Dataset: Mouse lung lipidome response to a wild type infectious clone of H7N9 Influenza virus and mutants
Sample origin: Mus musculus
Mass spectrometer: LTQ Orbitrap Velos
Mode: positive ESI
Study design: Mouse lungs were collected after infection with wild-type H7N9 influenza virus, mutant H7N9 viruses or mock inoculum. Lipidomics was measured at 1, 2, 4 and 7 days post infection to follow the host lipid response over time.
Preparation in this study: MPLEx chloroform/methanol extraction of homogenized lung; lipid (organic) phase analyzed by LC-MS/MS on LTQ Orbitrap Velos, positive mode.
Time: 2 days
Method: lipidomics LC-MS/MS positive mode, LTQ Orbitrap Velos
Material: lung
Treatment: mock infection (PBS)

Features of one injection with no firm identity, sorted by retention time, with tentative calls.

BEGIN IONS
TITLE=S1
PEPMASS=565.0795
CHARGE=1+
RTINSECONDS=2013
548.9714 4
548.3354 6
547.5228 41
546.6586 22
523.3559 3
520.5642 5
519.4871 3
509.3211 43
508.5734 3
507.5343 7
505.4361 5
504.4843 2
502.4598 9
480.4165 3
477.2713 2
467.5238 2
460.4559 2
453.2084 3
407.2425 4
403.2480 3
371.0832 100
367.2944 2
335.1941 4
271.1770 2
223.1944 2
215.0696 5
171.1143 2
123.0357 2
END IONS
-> Tentatively dTDP-D-glucose, Cc1cn(C2CC(O)C(COP(=O)(O)OP(=O)(O)OC3OC(CO)C(O)C(O)C3O)O2)c(=O)[nH]c1=O or a related isomer (C16H26N2O16P2, [M+H]+).

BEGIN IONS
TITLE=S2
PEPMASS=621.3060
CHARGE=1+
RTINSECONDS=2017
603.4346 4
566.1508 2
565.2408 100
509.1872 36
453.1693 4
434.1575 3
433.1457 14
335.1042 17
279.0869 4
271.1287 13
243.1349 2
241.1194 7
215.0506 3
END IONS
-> Composition C33H51O7P2+; not identified further. A better scan would help confirm this. Some main peaks are unassigned, so the spectrum may be mixed.

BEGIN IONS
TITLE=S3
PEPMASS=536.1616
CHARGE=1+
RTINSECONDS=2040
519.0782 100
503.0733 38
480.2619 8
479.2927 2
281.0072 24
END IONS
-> Likely siloxane background ion. A better scan would help confirm this.

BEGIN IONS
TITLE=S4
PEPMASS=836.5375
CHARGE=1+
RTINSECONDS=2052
749.4955 17
748.4894 28 C42H71NO8P+ (loss of C4H8O2)
653.5994 7
652.5966 10 C44H78NO2+
651.5302 100
629.5439 13
385.2711 6 C25H37O3+
354.2988 6 C21H40NO3+
341.3032 23 C21H41O3+
207.9967 78
184.0721 32 C5H15NO4P+
159.1157 7 C12H15+
155.0097 6 C3H8O5P+
145.1002 7 C11H13+
133.1005 7 C10H13+
131.0848 10 C10H11+
123.1161 6 C9H15+
121.1004 6 C9H13+
120.9655 13
119.0849 11 C9H11+
117.0694 7 C9H9+
109.1007 9 C8H13+
107.0849 7 C8H11+
105.0693 8 C8H9+
97.1009 6 C7H13+
95.0851 16 C7H11+
93.0695 8 C7H9+
91.0537 9 C7H7+
END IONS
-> A weak lead: PS 40:6, C46H78NO10P, [M+H]+.

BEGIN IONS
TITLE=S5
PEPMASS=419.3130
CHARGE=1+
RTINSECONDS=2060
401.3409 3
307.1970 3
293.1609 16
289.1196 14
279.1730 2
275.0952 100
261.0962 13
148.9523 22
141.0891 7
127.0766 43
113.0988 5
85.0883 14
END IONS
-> Ion formula probably C26H43O4+. A better scan would help confirm this. Some main peaks are unassigned, so the spectrum may be mixed.

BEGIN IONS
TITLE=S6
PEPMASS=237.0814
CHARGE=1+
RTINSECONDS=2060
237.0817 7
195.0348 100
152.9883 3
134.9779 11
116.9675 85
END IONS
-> Reads as calcium adduct ion (CaC8H21O3S+).

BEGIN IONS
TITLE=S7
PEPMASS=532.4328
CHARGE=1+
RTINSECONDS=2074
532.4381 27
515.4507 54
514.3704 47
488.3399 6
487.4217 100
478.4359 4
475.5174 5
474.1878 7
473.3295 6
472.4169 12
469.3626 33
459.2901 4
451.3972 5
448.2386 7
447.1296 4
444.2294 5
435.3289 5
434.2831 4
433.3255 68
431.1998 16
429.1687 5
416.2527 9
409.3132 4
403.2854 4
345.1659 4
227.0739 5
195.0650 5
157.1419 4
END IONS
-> Ion formula probably C33H58NO4+. A better scan would help confirm this. Some main peaks are unassigned, so the spectrum may be mixed.

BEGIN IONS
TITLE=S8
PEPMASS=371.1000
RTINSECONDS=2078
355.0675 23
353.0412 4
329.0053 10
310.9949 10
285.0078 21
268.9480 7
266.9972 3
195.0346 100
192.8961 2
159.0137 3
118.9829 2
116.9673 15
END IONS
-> Likely siloxane background ion. A better scan would help confirm this.

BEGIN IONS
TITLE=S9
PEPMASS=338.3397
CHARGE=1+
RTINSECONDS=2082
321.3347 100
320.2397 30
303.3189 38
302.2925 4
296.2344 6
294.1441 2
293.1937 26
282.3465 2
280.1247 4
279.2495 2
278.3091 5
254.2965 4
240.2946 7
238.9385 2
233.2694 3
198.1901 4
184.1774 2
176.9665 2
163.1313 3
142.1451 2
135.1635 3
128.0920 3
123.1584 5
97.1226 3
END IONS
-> Composition C22H44NO+; not identified further. A better scan would help confirm this.

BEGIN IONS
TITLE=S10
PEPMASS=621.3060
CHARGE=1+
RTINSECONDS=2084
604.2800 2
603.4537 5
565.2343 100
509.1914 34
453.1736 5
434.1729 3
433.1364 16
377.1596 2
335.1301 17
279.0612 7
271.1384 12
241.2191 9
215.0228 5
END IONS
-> Composition C33H51O7P2+; not identified further. A better scan would help confirm this. Some main peaks are unassigned, so the spectrum may be mixed.

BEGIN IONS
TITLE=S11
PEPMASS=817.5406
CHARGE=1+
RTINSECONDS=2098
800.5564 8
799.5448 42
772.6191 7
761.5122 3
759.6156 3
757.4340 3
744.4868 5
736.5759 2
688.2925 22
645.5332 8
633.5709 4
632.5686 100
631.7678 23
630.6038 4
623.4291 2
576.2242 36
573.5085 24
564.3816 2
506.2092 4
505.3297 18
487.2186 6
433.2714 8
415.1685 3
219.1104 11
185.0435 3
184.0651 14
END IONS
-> Ion formula probably C48H73N4O7+. Another ion of the same compound would help confirm this.

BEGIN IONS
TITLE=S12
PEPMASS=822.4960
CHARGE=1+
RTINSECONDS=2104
804.6476 7
767.5166 5
766.4731 35
765.5248 5
763.6497 2
637.5894 6
605.4035 7 C39H54N2NaO2+
604.3704 44
601.3981 3
588.3914 5
587.3676 16
586.3502 100 C37H48NO5+
548.3830 3
387.1286 2
386.1193 19 C18H21NNaO7+
382.1782 12 C26H24NO2+
368.1203 25 C17H19N3NaO5+
330.1359 2
325.1244 9 C14H22NaO7+
270.1872 3
241.2022 2
END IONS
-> Ion C48H69N3NaO7+, likely [M+Na]+ of C48H69N3O7; structure open. A better scan would help confirm this.
Chance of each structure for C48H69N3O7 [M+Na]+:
  CC(C)(C)c1cc(Cn2c(=O)n(Cc3cc(C(C)(C)C)c(O)c(C(C)(C)C)c3)c(=O)n(Cc3cc(C(C)(C)C)c(O)c(C(C)(C)CO)c3)c2=O)cc(C(C)(C)C)c1O (in silico) 5%
  CC(C)(C)c1cc(Cn2c(=O)n(Cc3cc(C(C)(C)C)c(O)c(C(C)(C)C)c3)c(=O)n(C(O)c3cc(C(C)(C)C)c(O)c(C(C)(C)C)c3)c2=O)cc(C(C)(C)C)c1O (in silico) 3%
  CC(C)(C)c1cc(Cn2c(=O)n(Cc3cc(C(C)(C)C)c(O)c(C(C)(C)C)c3)c(=O)n(Cc3cc(C(C)(C)C)c(O)c(C(C)(C)C)c3O)c2=O)cc(C(C)(C)C)c1O (in silico) 3%
  none of these 89%

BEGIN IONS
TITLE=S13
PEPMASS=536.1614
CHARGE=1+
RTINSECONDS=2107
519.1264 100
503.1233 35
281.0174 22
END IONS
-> Likely siloxane background ion. A better scan would help confirm this.

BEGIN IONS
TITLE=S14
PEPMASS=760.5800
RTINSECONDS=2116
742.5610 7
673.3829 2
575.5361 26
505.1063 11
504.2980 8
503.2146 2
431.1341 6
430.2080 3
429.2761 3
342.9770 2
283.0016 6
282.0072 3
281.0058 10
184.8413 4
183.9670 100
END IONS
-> Composition C42H83NO8P+; not identified further. Some main peaks are unassigned, so the spectrum may be mixed.

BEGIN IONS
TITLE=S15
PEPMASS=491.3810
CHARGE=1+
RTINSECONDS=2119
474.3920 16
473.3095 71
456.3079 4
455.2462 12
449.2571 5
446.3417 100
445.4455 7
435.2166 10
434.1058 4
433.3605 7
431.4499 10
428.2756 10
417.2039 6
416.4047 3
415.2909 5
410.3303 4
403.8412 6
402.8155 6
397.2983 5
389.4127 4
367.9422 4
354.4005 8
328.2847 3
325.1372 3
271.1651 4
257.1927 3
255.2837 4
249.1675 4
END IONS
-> Ion formula probably C29H51N2O4+. A better scan would help confirm this.

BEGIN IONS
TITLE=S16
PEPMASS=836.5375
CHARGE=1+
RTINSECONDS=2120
749.4944 13
748.4895 21 C42H71NO8P+ (loss of C4H8O2)
653.6005 7
652.5959 10
651.5297 100
650.5157 5
629.5463 11 C41H73O4+
341.3025 21 C21H41O3+
267.2664 5 C18H35O+
207.9965 73
184.0721 29 C5H15NO4P+
159.1156 6 C12H15+
145.1006 7 C11H13+
143.0839 5 C11H11+
133.1004 7 C10H13+
131.0848 14 C10H11+
123.1161 6 C9H15+
121.1005 5 C9H13+
120.9654 14
119.0849 9 C9H11+
117.0692 7 C9H9+
109.1006 11 C8H13+
107.0850 6 C8H11+
105.0693 9 C8H9+
97.1009 6 C7H13+
95.0850 16 C7H11+
93.0695 11 C7H9+
91.0538 13 C7H7+
END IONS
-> A weak lead: PS 40:6, C46H78NO10P, [M+H]+.

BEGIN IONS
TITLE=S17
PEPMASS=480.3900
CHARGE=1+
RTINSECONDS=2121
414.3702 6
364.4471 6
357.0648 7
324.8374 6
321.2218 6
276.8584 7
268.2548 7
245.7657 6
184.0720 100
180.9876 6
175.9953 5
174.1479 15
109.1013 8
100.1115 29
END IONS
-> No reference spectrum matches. Formula: undetermined. Low-mass fragments fit 174.1479 C9H20NO2+, 100.1115 C6H14N+.

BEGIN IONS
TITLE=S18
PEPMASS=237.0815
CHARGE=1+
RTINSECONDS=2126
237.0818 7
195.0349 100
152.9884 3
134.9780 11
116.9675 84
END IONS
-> Reads as calcium adduct ion (CaC8H21O3S+).

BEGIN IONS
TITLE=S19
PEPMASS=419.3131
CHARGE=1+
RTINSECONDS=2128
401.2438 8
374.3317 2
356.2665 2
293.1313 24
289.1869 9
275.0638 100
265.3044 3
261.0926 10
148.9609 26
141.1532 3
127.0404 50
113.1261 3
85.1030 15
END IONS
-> Composition C26H43O4+; not identified further. A better scan would help confirm this. Some main peaks are unassigned, so the spectrum may be mixed.
